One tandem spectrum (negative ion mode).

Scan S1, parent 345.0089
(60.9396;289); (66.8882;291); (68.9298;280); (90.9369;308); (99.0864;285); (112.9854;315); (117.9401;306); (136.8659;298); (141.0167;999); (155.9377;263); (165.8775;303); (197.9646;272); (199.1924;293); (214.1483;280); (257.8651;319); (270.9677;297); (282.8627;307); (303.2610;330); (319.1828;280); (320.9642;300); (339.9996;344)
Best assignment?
Likely inorganic or metal-containing ion. Retention time: 14.4 min. CE 30.

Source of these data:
Sample origin: Mus musculus
MS platform: Thermo Scientific Orbitrap Fusion
Preparation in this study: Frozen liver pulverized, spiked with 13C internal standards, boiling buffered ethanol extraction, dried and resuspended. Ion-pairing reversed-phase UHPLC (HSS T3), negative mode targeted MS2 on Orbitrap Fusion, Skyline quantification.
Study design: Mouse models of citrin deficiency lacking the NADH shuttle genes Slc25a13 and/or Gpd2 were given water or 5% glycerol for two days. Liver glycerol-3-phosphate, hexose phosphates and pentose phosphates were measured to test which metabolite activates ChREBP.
Genotype: Gpd2 knockout
Time: 2 days
Treatment: water (control)
Material: liver
Method: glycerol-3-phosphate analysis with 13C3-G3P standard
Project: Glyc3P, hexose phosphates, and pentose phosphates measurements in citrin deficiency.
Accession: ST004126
